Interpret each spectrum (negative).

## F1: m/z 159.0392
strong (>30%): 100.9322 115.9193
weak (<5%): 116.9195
Reads as inorganic or metal-containing ion. (p = 0.80) The spectrum may be mixed. tR 6.1 min. CE 21.5.

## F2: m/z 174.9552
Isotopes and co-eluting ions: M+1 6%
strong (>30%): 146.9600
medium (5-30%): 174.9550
Reads as inorganic or metal-containing ion. (p = 0.80). tR 6.1 min. CE 21.5.

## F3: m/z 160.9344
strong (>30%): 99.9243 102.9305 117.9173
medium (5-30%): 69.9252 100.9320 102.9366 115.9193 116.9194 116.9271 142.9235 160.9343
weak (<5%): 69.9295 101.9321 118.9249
Reads as inorganic or metal-containing ion. (p = 0.80) The spectrum may be mixed. tR 6.1 min. CE 21.5.

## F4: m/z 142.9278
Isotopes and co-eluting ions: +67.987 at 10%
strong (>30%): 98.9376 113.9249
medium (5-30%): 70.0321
Reads as inorganic or metal-containing ion. (p = 0.80). tR 6.0 min. CE 21.5.

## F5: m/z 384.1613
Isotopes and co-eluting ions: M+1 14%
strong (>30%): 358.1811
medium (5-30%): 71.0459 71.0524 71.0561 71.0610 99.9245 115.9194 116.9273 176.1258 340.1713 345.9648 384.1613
Neutral losses: CO2 to 340.1713. Formula: undetermined. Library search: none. tR 6.0 min. CE 21.5.

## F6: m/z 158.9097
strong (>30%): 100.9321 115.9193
Reads as inorganic or metal-containing ion. (p = 0.80) The spectrum may be mixed. tR 6.1 min. CE 21.5.

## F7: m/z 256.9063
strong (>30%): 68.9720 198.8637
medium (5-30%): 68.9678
Reads as inorganic or metal-containing ion. This scan alone may not settle the call. (p = 0.78). tR 6.1 min. CE 21.5.

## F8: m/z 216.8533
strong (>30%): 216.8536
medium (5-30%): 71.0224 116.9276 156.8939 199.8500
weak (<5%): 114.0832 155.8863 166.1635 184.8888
Reads as inorganic or metal-containing ion. (p = 0.80). tR 6.1 min. CE 21.5.

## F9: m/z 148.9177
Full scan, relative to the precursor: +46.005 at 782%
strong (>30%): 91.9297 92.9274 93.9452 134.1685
Reads as inorganic or metal-containing ion. (p = 0.65). tR 6.0 min. CE 21.5.

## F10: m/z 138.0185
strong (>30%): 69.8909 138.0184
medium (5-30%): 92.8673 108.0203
Reads as inorganic or metal-containing ion. This scan alone may not settle the call. (p = 0.78). tR 6.1 min. CE 21.5.

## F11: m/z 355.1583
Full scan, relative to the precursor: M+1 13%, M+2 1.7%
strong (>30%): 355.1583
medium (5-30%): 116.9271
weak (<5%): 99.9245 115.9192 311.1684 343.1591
Probably not a sample metabolite as such: iron adduct ion, FeC17H31O4-. (p = 0.54). tR 6.0 min. CE 21.5.

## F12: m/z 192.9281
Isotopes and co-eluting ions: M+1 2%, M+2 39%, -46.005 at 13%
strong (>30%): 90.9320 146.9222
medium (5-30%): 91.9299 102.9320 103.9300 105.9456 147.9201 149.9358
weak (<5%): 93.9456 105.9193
Reads as inorganic or metal-containing ion. (p = 0.80). tR 6.1 min. CE 21.5.

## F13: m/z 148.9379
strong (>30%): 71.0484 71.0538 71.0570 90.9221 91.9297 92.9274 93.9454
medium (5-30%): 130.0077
Reads as inorganic or metal-containing ion. (p = 0.80) The spectrum may be mixed. tR 6.0 min. CE 21.5.

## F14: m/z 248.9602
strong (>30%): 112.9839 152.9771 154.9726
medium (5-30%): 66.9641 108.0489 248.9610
Reads as inorganic or metal-containing ion. (p = 0.80). tR 6.1 min. CE 21.5.

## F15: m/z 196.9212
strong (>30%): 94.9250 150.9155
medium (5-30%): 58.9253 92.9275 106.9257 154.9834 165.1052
Reads as inorganic or metal-containing ion. This scan alone may not settle the call. (p = 0.78). tR 6.2 min. CE 21.5.

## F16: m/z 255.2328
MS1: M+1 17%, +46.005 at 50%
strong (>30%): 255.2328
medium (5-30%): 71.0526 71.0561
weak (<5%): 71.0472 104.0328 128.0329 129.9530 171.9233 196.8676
Tentative composition C16H31O2-. This scan alone may not settle the call. tR 6.1 min. CE 21.5.

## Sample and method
Sample origin: Solanum lycopersicum
Instrument: Thermo Q Exactive Plus Orbitrap
Strain: Moneymaker
Material: roots
Treatment: control (no waterlogging)
Method: C30 reversed phase, negative mode
Extract: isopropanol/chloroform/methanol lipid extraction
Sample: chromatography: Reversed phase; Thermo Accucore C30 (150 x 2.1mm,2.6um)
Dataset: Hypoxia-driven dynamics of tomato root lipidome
